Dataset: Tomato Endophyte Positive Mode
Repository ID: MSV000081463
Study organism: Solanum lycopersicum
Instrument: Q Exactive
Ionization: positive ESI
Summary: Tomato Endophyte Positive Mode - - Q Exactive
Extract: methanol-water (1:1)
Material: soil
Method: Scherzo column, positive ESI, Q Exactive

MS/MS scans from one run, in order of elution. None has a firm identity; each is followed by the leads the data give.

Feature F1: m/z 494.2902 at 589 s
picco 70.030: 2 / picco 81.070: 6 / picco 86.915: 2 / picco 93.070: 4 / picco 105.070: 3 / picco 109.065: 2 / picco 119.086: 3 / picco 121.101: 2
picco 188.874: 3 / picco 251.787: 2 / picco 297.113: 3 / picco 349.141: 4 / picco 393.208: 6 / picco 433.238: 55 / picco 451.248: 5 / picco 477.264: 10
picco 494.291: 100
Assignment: Losses from the precursor: NH3 to 477.264. Candidate ion formulas, none certain: C30H40NO5+ (score 0.87, explains 77%). Top candidate: [M+NH4]+ of C30H36O5. Under C30H40NO5+: main product ions: 477.264 C30H37O5+, 451.248 C28H35O5+, 433.238 C28H33O4+, 393.208 C25H29O4+, 297.113 C18H17O4+, 121.101 C9H13+, 119.086 C9H11+, 109.065 C7H9O+, 105.070 C8H9+, 93.070 C7H9+, 81.070 C6H9+. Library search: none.

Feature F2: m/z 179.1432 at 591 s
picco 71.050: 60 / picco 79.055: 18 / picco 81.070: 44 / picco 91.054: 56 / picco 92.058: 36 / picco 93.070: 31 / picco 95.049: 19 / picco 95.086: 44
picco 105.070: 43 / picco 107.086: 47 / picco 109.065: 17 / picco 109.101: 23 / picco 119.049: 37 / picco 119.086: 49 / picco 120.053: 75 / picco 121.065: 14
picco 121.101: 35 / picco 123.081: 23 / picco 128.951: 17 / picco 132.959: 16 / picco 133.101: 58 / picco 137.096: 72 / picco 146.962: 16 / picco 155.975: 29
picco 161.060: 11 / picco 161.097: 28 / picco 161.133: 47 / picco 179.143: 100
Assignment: C12H19O+; most likely C12H18O as [M+H]+. No structure assigned. Confidence 0.70.
Peaks:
179.143 precursor
161.133 C12H17+ (loss of H2O)
137.096 C9H13O+ (loss of C3H6)
133.101 C10H13+ (loss of C2H6O)
123.081 C8H11O+ (loss of C4H8)
121.101 C9H13+ (loss of C3H6O)
121.065 C8H9O+ (loss of C4H10)
119.086 C9H11+ (loss of C3H8O)
109.101 C8H13+ (loss of C4H6O)
109.065 C7H9O+ (loss of C5H10)
107.086 C8H11+ (loss of C4H8O)
105.070 C8H9+ (loss of C4H10O)
95.086 C7H11+ (loss of C5H8O)
95.049 C6H7O+ (loss of C6H12)
93.070 C7H9+ (loss of C5H10O)
91.054 C7H7+ (loss of C5H12O)
81.070 C6H9+ (loss of C6H10O)
79.055 C6H7+
71.050 C4H7O+

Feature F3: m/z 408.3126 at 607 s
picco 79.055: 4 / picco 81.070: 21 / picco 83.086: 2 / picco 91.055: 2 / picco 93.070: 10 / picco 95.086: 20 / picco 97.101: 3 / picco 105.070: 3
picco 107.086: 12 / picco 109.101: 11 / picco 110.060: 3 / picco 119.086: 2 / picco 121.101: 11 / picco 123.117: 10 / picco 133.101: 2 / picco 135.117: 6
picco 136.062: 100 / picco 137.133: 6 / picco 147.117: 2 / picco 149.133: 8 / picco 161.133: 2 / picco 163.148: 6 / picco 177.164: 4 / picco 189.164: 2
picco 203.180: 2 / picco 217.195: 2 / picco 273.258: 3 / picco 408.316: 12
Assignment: C25H38N5+; most likely C25H37N5 as [M+H]+. No structure assigned. Confidence 0.87.
Peaks:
408.316 precursor
163.148 C12H19+
149.133 C11H17+
137.133 C10H17+
136.062 C5H6N5+
135.117 C10H15+
123.117 C9H15+
121.101 C9H13+
109.101 C8H13+
107.086 C8H11+
95.086 C7H11+
93.070 C7H9+
81.070 C6H9+
Structure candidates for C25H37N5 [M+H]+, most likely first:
C=C1CCC2C(C)(C)CCCC2(C)C1CCC(C)=CCn1cnc2ncnc(N)c21 (in silico): 7%
CC(C)=CCCC(C)=CCCC(C)=CCCC(C)=CCn1cnc2ncnc(N)c21: 5%
CC(=CCn1cnc2ncnc(N)c21)CCC1(C)C(C)CCC2(C)C(C)=CCCC21 (in silico): 4%
CC(=CCn1cnc2ncnc(N)c21)CCC1(C)C2=CCCC(C)(C)C2CCC1C (in silico): 3%
something else: 81%
